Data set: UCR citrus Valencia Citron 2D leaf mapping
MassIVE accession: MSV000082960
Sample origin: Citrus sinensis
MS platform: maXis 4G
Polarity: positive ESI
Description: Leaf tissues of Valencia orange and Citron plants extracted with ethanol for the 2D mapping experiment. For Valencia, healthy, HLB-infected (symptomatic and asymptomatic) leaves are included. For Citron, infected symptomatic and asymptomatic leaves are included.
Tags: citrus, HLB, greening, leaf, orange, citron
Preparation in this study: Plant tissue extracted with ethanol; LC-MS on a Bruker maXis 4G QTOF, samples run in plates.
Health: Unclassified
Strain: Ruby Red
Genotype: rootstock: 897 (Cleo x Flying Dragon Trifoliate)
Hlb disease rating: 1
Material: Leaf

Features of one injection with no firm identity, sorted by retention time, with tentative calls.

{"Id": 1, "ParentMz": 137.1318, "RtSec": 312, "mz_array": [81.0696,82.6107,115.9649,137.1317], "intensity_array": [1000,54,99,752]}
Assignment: Ion formula C10H17+; adduct and structure open. This scan alone may not settle the call. Confidence 0.98.
Peak formulas, by exact mass: 137.1317 C10H17+ (precursor); 81.0696 C6H9+ (C4H8 lost)

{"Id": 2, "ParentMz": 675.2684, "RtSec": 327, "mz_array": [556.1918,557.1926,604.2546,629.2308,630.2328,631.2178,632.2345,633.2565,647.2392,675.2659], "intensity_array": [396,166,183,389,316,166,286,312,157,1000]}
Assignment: Losses from the precursor: C2H4 to 647.2392, C2H2O to 633.2565.

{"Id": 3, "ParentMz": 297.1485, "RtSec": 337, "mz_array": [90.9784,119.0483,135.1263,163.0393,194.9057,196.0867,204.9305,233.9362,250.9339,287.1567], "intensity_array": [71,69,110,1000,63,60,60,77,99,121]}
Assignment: C19H21O3+; most likely C19H20O3 as [M+H]+. No structure assigned. Confidence 0.72.
Peak formulas, by exact mass: 163.0393 C9H7O3+ (C10H14 lost); 119.0483 C8H7O+ (C11H14O2 lost)

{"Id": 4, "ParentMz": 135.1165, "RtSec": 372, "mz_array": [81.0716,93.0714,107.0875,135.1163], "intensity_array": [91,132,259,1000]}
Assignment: Ion formula C10H15+; adduct and structure open. This scan alone may not settle the call.

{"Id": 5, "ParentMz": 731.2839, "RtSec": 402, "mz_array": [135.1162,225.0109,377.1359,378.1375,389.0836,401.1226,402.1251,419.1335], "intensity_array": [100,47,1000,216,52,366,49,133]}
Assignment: Tentative composition C42H44NaO10+. Confidence 0.87.
Peak formulas, by exact mass: 135.1162 C10H15+

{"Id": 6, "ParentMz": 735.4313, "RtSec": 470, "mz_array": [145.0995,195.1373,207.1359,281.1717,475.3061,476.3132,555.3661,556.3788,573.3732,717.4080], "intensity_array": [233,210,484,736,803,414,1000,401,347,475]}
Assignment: Losses from the precursor: C6H10O5 to 573.3732, C6H12O6 to 555.3661.

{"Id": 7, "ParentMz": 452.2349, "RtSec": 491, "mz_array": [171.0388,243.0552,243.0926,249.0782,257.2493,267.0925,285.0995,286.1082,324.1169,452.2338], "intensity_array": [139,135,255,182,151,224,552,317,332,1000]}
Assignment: By mass alone: 171.0388 C6H7N2O4+.

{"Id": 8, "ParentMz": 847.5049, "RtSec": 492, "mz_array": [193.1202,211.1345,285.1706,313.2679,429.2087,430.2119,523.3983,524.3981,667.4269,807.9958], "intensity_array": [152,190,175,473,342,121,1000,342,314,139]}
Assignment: Losses from the precursor: C12H20O10 to 523.3983.

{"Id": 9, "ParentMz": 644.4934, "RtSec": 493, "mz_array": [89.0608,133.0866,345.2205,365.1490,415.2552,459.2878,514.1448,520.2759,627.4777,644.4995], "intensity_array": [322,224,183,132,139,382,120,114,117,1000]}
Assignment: Tentative composition C32H70NO11+.

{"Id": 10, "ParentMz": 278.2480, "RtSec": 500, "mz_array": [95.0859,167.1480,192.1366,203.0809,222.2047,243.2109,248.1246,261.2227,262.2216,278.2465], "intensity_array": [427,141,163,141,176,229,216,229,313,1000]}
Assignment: Tentative composition C18H32NO+.

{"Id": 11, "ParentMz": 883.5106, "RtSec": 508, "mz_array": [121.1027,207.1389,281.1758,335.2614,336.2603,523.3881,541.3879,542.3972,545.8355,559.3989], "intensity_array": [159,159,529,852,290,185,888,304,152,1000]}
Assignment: Tentative composition C46H75O16+. This scan alone may not settle the call. Confidence 0.87.
Peak formulas, by exact mass: 559.3989 C34H55O6+; 541.3879 C34H53O5+; 281.1758 C16H25O4+; 207.1389 C13H19O2+

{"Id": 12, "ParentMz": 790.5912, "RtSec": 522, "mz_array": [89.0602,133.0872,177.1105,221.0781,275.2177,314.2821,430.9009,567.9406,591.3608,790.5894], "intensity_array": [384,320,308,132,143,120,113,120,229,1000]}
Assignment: By mass alone: 89.0602 C4H9O2+. Possible markers: 89.0602 (polyethylene glycol unit).

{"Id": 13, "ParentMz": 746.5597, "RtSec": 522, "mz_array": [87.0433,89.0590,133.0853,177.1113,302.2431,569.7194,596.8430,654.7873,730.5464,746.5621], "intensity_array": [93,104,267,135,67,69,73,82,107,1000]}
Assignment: By mass alone: 89.0590 C4H9O2+, 87.0433 C4H7O2+. Possible markers: 89.0590 (polyethylene glycol unit).

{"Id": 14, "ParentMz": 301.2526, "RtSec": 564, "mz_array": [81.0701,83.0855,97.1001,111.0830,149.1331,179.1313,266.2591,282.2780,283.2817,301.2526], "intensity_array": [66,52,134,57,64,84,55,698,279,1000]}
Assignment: By mass alone: 149.1331 C11H17+, 97.1001 C7H13+, 83.0855 C6H11+, 81.0701 C6H9+.

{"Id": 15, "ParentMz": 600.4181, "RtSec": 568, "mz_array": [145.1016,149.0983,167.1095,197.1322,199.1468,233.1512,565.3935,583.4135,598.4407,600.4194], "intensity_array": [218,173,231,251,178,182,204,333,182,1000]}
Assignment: By mass alone: 145.1016 C11H13+.
